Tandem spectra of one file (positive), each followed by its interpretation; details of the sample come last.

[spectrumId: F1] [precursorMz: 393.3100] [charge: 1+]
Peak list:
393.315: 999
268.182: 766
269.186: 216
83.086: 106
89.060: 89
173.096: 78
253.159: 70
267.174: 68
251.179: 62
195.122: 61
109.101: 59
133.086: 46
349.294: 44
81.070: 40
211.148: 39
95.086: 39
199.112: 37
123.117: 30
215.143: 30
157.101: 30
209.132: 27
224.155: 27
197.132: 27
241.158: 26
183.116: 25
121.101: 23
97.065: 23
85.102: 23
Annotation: Candidate ion formulas, none certain: C21H46O4P+ (87% of fragment height). Top candidate: [M+H]+ of C21H45O4P. If C21H46O4P+: assigned ions: 267.174 C12H28O4P+, 251.179 C12H28O3P+, 109.101 C8H13+, 95.086 C7H11+, 83.086 C6H11+, 81.070 C6H9+. RT 6.5 min.

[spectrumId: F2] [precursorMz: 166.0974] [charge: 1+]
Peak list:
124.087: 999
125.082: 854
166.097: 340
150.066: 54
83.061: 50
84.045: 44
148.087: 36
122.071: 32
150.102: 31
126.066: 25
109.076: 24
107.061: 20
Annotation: C8H12N3O+; most likely C8H11N3O as [M+H]+. No structure assigned. Estimated probability 0.88. RT 6.5 min.
Possible structures for C8H11N3O [M+H]+ (probability): N-(2,5-dimethylpyrimidin-4-yl)acetamide, CC(=O)Nc1nc(C)ncc1C (in silico): 0.09; CC(=O)Nc1cnc(C)nc1C (in silico): 0.04; CC(=O)Nc1nc(C)cnc1C (in silico): 0.04; something else: 0.83
Peak assignments: 166.097 precursor; 150.066 C7H8N3O+ (CH4 lost); 124.087 C6H10N3+ (C2H2O lost); 84.045 C4H6NO+ (C4H6N2 lost); 83.061 C4H7N2+ (C4H5NO lost)

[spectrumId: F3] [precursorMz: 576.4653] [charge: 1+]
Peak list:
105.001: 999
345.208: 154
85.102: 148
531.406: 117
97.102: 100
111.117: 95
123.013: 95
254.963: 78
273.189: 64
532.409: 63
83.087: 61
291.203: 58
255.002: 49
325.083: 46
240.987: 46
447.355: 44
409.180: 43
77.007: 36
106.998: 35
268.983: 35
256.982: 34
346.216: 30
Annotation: Tentative composition C32H66NO5S+. Estimated probability 0.59. RT 6.6 min.
Peak assignments: 531.406 C30H59O5S+ (C2H7N lost); 273.189 C15H29O2S+; 111.117 C8H15+; 105.001 C3H5O2S+; 97.102 C7H13+; 85.102 C6H13+

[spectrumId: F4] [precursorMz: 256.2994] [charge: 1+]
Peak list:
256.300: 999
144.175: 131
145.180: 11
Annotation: Ion formula C17H38N+; adduct and structure open. Estimated probability 1.00. RT 6.6 min.
Peak assignments: 256.300 precursor; 144.175 C9H22N+

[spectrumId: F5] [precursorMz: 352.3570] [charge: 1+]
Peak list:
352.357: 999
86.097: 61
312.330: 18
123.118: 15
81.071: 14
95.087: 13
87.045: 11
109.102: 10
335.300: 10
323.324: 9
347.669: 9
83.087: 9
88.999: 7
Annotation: Tentative composition C23H46NO+. A better scan would help confirm this. Estimated probability 0.84. RT 6.6 min.
Peak assignments: 352.357 precursor; 123.118 C9H15+; 109.102 C8H13+; 86.097 C5H12N+; 81.071 C6H9+

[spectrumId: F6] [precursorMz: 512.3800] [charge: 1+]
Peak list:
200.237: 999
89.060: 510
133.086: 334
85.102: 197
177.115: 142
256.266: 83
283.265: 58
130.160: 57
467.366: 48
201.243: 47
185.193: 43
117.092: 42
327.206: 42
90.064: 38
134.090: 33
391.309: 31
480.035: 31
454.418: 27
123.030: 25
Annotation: Small ions: 89.060 C4H9O2+, 85.102 C6H13+. RT 6.7 min.

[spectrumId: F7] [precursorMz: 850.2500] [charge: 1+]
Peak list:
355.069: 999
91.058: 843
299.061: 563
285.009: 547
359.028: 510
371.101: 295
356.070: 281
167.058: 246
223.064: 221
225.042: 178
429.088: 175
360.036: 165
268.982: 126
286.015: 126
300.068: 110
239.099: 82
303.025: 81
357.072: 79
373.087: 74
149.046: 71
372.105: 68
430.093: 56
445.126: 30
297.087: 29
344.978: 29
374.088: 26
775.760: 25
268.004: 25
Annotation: Likely siloxane background ion. Estimated probability 0.95. RT 6.7 min.

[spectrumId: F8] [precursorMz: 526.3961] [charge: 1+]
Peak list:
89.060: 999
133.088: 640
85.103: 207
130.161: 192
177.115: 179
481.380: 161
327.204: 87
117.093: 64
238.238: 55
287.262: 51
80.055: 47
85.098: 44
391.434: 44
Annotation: Tentative composition C26H56NO9+. A better scan would help confirm this. Estimated probability 0.79. RT 6.7 min.
Peak assignments: 177.115 C11H15NO+•; 89.060 C4H9O2+

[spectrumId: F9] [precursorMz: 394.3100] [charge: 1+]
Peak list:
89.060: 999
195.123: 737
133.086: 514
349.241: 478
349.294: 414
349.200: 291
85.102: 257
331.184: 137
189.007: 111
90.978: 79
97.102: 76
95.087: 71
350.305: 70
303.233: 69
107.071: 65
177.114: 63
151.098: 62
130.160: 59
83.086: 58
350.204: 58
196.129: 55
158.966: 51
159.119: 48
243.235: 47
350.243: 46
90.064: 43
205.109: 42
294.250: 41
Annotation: Small ions: 130.160 C8H20N+, 97.102 C7H13+, 95.087 C7H11+, 89.060 C4H9O2+, 85.102 C6H13+, 83.086 C6H11+. RT 6.7 min.

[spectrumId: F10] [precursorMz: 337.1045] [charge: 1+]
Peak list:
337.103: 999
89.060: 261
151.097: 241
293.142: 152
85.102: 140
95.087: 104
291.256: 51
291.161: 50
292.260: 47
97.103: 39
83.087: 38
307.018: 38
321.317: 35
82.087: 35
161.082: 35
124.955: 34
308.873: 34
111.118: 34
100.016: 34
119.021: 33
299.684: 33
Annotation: Small ions: 111.118 C8H15+, 95.087 C7H11+, 89.060 C4H9O2+, 85.102 C6H13+, 83.087 C6H11+. RT 6.7 min.

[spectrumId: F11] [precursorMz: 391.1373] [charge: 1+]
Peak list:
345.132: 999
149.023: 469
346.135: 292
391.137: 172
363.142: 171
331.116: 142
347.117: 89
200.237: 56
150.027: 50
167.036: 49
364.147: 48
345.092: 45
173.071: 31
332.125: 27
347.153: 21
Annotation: Losses from the precursor: CO to 363.142, CH2O2 to 345.132, C2H4O2 to 331.116. Candidate ion formulas, none certain: C15H23N2O10+ (77% of fragment height). RT 6.8 min.

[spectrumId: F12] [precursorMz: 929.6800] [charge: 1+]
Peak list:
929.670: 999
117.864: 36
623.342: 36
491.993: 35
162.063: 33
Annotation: Tentative composition C48H97O16+. Another ion of the same compound would help confirm this. RT 6.8 min.

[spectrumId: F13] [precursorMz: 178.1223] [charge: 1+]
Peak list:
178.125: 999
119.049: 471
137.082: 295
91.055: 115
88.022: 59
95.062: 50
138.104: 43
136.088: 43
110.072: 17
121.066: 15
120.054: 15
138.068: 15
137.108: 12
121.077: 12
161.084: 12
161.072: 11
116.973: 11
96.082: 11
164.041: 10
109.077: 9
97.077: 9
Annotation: Losses from the precursor: C3H9N to 119.049. Small ions: 91.055 C7H7+. RT 6.8 min.

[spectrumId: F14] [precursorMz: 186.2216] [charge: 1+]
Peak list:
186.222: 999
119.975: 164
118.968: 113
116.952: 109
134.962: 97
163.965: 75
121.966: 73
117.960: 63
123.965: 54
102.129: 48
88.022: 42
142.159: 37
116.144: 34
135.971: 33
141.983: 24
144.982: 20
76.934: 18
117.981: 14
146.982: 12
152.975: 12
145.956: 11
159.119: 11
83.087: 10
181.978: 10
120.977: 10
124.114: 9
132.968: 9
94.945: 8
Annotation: Tentative composition C12H28N+. May be an in-source fragment. RT 6.8 min.

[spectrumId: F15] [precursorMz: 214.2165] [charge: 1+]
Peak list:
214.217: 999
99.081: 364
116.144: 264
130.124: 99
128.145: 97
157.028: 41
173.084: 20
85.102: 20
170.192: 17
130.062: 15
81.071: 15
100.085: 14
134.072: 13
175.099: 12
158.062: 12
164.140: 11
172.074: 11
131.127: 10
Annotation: Candidate ion formulas, none certain: C13H28NO+ (41% of fragment height). Top candidate: [M+H]+ of C13H27NO. If C13H28NO+: assigned ions: 116.144 C7H18N+, 99.081 C6H11O+, 85.102 C6H13+, 81.071 C6H9+. RT 6.8 min.

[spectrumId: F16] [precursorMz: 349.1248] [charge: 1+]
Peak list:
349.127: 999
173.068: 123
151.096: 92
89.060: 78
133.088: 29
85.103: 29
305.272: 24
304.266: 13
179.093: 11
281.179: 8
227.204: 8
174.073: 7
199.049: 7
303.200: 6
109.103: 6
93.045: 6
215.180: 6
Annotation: Small ions: 89.060 C4H9O2+. Candidate ion formulas, none certain: C13H21N2O9+ (59% of fragment height). RT 6.8 min.

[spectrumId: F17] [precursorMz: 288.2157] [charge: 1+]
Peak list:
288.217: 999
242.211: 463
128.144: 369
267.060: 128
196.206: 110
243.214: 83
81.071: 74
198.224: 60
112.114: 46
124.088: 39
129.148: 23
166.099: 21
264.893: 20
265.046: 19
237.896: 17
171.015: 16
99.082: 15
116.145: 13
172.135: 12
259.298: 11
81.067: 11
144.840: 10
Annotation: Tentative composition C15H30NO4+. Estimated probability 0.76. RT 6.9 min.
Peak assignments: 288.217 precursor; 242.211 C14H28NO2+ (CH2O2 lost); 196.206 C13H26N+ (C2H4O4 lost); 128.144 C8H18N+; 81.071 C6H9+

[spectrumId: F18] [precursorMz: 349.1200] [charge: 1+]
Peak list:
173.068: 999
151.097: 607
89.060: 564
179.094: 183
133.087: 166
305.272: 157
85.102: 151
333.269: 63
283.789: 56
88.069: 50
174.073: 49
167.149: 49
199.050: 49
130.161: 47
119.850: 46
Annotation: Small ions: 89.060 C4H9O2+, 85.102 C6H13+. RT 6.9 min.

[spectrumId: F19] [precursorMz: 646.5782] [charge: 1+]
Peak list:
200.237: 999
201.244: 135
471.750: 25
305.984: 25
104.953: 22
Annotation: Candidate ion formulas, none certain: C41H76NO4+ (55% of fragment height). RT 7.0 min.

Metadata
Species named by the depositors: Homo sapiens
Acquired on: Q Exactive
Preparation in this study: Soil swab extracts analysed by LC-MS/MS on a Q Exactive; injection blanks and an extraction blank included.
Material: soil beneath corpse left hip
Setting: pine forest
Health: pre rupture
Treatment: corpse decomposition
Time: 0 days since placement
Dataset: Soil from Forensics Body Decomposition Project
Keywords: Corpse, Swab, Decomposition
Accession: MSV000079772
